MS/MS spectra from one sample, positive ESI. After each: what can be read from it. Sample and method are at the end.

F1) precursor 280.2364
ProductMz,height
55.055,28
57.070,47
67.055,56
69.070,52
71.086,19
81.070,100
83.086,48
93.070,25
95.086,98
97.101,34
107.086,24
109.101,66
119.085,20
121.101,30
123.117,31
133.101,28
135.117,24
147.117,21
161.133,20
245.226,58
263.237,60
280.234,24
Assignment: Small ions: 109.101 C8H13+, 95.086 C7H11+, 83.086 C6H11+, 69.070 C5H9+, 67.055 C5H7+. No formula scored well. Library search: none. RT 6.0 min.

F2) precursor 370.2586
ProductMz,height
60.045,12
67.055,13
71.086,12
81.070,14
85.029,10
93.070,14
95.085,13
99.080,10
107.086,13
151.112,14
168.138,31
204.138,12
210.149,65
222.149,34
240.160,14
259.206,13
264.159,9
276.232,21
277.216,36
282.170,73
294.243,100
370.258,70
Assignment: Best ion formula, uncertain: C20H36NO5+. RT 5.7 min.

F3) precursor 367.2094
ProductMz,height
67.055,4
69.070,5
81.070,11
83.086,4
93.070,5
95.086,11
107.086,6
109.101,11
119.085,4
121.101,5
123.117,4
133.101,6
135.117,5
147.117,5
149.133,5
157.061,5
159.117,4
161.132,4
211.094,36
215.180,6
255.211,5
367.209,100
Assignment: Best ion formula, uncertain: C18H32NaO6+. RT 5.8 min.

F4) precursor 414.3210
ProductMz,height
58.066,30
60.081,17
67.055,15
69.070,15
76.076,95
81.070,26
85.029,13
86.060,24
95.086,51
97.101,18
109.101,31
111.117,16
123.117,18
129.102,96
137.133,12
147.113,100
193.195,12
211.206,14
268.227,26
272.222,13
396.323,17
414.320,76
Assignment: Composition C23H44NO5+; not identified further. This scan alone may not settle the call. RT 5.8 min.

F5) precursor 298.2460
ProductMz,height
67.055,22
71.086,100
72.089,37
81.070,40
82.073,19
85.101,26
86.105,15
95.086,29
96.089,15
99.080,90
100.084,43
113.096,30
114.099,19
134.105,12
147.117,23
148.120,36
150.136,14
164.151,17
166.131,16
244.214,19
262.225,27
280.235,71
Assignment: Mass differences fit H2O to 280.235, 2 H2O to 262.225, 3 H2O to 244.214. Best ion formula, uncertain: C18H33O3+. What was isolated is the M+1 isotope of that ion. RT 5.6 min.

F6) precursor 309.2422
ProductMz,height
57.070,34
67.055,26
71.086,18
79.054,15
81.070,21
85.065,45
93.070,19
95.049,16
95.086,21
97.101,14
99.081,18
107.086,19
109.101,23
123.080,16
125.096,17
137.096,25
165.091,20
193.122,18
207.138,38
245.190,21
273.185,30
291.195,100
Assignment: Best ion formula, uncertain: C19H33O3+. RT 5.7 min.

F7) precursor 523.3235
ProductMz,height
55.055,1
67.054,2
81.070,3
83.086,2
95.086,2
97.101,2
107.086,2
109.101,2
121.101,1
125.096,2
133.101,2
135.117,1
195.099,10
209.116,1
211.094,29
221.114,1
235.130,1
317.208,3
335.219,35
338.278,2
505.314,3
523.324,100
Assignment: Ion C27H48NaO8+, likely [M+Na]+ of C27H48O8; structure open. RT 5.8 min.

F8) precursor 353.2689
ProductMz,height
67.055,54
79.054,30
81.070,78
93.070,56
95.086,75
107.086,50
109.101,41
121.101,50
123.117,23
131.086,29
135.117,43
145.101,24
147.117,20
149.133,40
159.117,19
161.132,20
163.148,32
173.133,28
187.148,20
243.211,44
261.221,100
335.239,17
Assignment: Assigned ions: 261.221 C18H29O+, 95.086 C7H11+, 93.070 C7H9+, 81.070 C6H9+. A weak lead: MG 18:3, C21H36O4, [M+H]+. RT 5.9 min.

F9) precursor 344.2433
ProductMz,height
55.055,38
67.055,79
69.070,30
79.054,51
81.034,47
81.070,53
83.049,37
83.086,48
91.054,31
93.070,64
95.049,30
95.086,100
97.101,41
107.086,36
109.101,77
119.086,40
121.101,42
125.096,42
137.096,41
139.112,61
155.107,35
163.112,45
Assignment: A weak lead: FA 18:3;O3, C18H30O5, [M+NH4]+. RT 5.8 min.

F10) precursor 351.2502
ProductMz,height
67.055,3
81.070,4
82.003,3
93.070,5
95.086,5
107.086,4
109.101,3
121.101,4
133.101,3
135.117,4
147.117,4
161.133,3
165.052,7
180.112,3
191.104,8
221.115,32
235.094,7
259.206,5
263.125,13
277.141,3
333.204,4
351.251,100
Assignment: Small ions: 135.117 C10H15+, 107.086 C8H11+, 95.086 C7H11+, 93.070 C7H9+, 81.070 C6H9+. No formula scored well. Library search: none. RT 6.0 min.

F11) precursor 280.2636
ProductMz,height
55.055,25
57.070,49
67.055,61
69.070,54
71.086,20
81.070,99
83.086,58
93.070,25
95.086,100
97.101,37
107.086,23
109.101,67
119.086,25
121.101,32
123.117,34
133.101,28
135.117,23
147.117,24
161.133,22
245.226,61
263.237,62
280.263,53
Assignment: Mass differences fit NH3 to 263.237, H2O + NH3 to 245.226. Composition C18H34NO+; not identified further. Class: Fatty Acyls. RT 5.9 min.

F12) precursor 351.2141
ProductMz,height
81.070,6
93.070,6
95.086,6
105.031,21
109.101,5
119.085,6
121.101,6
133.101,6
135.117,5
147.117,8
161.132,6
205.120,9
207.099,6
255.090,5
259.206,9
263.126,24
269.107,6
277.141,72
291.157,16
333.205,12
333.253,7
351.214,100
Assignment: Best ion formula, uncertain: C18H32NaO5+. This spectrum alone may not be enough to confirm it. RT 5.6 min.

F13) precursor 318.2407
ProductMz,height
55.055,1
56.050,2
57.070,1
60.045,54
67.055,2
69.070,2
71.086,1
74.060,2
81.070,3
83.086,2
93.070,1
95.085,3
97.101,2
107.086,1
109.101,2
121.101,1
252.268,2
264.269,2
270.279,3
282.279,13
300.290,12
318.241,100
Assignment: Small ions: 95.085 C7H11+, 60.045 C2H6NO+. No formula scored well. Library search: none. RT 5.8 min.

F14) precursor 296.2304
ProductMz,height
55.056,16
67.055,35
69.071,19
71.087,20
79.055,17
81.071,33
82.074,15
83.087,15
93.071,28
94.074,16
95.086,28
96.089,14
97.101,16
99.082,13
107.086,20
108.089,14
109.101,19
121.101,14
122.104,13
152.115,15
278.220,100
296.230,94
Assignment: Mass differences fit H2O to 278.220. Composition C18H31O3+; not identified further. What was isolated is the M+1 isotope of that ion. RT 5.8 min.

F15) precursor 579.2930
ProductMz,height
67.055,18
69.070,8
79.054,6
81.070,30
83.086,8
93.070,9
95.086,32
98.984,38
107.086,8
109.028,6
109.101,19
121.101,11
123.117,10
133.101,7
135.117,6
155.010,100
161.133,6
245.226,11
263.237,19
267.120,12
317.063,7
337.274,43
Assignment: Best ion formula, uncertain: C27H48O11P+. Class: Glycerophospholipids. RT 5.8 min.

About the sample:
Source given for the study: environmental samples
MS platform: Q Exactive
Study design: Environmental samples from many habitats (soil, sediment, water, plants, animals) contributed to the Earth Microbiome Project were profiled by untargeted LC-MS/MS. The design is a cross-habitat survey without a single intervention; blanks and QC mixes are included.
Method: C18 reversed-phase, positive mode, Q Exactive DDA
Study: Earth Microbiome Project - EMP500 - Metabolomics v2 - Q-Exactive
